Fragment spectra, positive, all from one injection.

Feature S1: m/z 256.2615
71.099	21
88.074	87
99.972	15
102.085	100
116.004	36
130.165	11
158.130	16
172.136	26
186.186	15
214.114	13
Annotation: Ion formula probably C16H34NO+. Retention 23.8 min.

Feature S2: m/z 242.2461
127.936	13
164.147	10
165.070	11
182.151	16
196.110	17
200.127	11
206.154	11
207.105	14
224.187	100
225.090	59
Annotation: Ion formula probably C15H32NO+. This scan alone may not settle the call. Much of the strong signal is not assigned to this ion. Retention 23.9 min.

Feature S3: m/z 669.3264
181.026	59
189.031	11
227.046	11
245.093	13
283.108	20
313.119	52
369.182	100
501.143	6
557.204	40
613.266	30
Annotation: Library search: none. Ranked ion formulas (unconfirmed): C34H55O9P2+ (100% of fragment height). Neutral losses: C4H8 to 613.266. Retention 23.9 min.

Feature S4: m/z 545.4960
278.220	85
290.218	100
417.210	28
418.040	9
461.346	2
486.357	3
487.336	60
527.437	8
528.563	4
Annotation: Ion formula probably C33H66N2NaO2+. Another ion of the same compound would help confirm this. Much of the strong signal is not assigned to this ion. Retention 23.9 min.

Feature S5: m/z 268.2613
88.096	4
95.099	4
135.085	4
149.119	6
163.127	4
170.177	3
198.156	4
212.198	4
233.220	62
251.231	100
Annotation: Ion formula probably C17H34NO+. This scan alone may not settle the call. Much of the strong signal is not assigned to this ion. Retention 23.9 min.

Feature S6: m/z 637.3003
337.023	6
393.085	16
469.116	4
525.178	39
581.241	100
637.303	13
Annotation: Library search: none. Ranked ion formulas (unconfirmed): C27H50NaO15+ (100% of fragment height). The first would be C27H50O15 as [M+Na]+. Under C27H50NaO15+: assigned ions: 581.241 C23H42NaO15+, 525.178 C19H34NaO15+, 469.116 C15H26NaO15+, 393.085 C11H21O15+, 337.023 C7H13O15+. Neutral losses: C4H8 to 581.241. Retention 23.9 min.

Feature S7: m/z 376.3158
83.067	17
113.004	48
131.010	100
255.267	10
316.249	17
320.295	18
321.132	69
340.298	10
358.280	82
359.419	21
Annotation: Ion formula probably C22H43NNaO2+. Another ion of the same compound would help confirm this. Retention 24.0 min.

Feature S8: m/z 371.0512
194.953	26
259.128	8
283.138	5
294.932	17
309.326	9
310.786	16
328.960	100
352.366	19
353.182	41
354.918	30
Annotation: Likely metal adduct ion. This scan alone may not settle the call. Estimated probability 0.76. Retention 24.2 min.

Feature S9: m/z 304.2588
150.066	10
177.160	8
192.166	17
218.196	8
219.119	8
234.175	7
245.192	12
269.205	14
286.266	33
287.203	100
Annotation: Composition C18H35NNaO+; not identified further. Another ion of the same compound would help confirm this. Much of the strong signal is not assigned to this ion. Retention 24.2 min.

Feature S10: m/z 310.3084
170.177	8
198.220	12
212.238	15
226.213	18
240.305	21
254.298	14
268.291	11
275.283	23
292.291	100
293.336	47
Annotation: Ion formula probably C20H40NO+. This scan alone may not settle the call. Much of the strong signal is not assigned to this ion. Retention 24.2 min.

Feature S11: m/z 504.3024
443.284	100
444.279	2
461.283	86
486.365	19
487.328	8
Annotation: Composition C23H48NNaO7P+; not identified further. This scan alone may not settle the call. Retention 24.3 min.

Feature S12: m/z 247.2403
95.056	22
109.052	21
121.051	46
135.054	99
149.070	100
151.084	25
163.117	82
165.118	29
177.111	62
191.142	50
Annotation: Composition C18H31+; not identified further. This scan alone may not settle the call. Much of the strong signal is not assigned to this ion. Retention 24.4 min.

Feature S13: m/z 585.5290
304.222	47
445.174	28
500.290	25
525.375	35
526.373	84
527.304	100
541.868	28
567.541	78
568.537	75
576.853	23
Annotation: Composition C36H70N2NaO2+; not identified further. Another ion of the same compound would help confirm this. Much of the strong signal is not assigned to this ion. Retention 24.4 min.

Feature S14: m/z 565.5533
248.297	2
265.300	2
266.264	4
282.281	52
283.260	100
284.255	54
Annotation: Ion formula probably C36H71N2O2+. The selected precursor is its M+2 isotope peak. Retention 24.5 min.

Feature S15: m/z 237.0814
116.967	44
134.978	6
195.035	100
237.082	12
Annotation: Reads as calcium adduct ion (CaC8H21O3S+). Estimated probability 0.93. Retention 24.5 min.

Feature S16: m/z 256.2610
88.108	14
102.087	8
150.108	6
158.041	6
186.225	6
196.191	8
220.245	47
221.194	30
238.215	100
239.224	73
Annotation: Ion formula probably C16H34NO+. This scan alone may not settle the call. Much of the strong signal is not assigned to this ion. Retention 24.9 min.

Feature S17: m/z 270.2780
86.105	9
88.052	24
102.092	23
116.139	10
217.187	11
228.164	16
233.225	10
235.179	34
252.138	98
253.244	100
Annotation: Ion formula probably C17H36NO+. This scan alone may not settle the call. Much of the strong signal is not assigned to this ion. Retention 25.0 min.

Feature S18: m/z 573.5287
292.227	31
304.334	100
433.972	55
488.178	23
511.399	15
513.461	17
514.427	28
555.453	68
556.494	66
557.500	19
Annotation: Composition C35H70N2NaO2+; not identified further. Another ion of the same compound would help confirm this. Retention 25.2 min.

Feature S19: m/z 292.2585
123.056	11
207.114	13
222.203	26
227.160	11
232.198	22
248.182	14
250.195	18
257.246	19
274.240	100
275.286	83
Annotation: Ion formula probably C17H35NNaO+. Another ion of the same compound would help confirm this. Much of the strong signal is not assigned to this ion. Retention 25.3 min.

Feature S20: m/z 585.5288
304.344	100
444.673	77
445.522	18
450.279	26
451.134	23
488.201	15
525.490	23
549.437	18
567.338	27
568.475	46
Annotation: Composition C36H70N2NaO2+; not identified further. Another ion of the same compound would help confirm this. Much of the strong signal is not assigned to this ion. Retention 25.5 min.

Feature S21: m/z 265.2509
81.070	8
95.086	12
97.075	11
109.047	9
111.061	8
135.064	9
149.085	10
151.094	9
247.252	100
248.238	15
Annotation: Composition C18H33O+; not identified further. This scan alone may not settle the call. Much of the strong signal is not assigned to this ion. Retention 25.5 min.

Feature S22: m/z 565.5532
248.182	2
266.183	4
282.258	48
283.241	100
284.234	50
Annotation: Ion formula probably C36H71N2O2+. The selected precursor is its M+2 isotope peak. Estimated probability 0.70. Retention 25.5 min.

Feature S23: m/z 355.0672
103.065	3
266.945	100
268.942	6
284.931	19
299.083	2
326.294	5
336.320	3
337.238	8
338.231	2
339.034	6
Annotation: Likely siloxane background ion. This scan alone may not settle the call. Estimated probability 0.93. Retention 25.5 min.

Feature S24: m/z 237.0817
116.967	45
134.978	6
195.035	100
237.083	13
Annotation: Reads as calcium adduct ion (CaC8H21O3S+). Estimated probability 0.93. Retention 25.6 min.

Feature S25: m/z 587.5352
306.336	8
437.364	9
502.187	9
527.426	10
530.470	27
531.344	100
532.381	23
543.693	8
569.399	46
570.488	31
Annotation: Ion formula probably C39H71O3+. Another ion of the same compound would help confirm this. Much of the strong signal is not assigned to this ion. Retention 25.7 min.

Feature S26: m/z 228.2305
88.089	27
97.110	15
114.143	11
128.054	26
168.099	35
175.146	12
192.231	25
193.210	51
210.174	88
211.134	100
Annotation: Ion formula probably C14H30NO+. Much of the strong signal is not assigned to this ion. Retention 25.7 min.

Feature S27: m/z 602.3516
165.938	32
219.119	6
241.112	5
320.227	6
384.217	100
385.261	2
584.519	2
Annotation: Likely Cn1c(=O)n(Cc2cc(C(C)(C)C)c(O)c(C(C)(C)C)c2)c(=O)n(Cc2cc(C(C)(C)C)c(O)c(C(C)(C)C)c2)c1=O (C34H49N3O5, [M+Na]+). Likely class: Benzene and substituted derivatives. This scan alone may not settle the call. Estimated probability 0.73. Retention 25.8 min.
Fragment ions: m/z 384.217 C23H30NO4+
Possible structures for C34H49N3O5 [M+Na]+ (probability): Cn1c(=O)n(Cc2cc(C(C)(C)C)c(O)c(C(C)(C)C)c2)c(=O)n(Cc2cc(C(C)(C)C)c(O)c(C(C)(C)C)c2)c1=O, p=0.73; something else, p=0.27

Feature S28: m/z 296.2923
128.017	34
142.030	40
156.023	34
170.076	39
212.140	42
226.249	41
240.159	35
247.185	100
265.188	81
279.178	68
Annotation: Ion formula probably C19H38NO+. This scan alone may not settle the call. Much of the strong signal is not assigned to this ion. Retention 25.8 min.

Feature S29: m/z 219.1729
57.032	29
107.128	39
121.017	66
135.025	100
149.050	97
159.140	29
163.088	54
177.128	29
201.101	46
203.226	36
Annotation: Ion formula probably C15H23O+. This scan alone may not settle the call. Much of the strong signal is not assigned to this ion. Retention 25.9 min.

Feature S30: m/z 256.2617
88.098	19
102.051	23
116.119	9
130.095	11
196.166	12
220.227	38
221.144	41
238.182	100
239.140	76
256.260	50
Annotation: Ion formula probably C16H34NO+. This scan alone may not settle the call. Much of the strong signal is not assigned to this ion. Retention 25.9 min.

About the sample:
Species: Homo sapiens
Instrument: LTQ Orbitrap Velos
This injection: material: Calu-3 2B4 cells; method: lipidomics, positive mode; treatment: MERS-CoV delta4b mutant infection; time: 7 hours
Study: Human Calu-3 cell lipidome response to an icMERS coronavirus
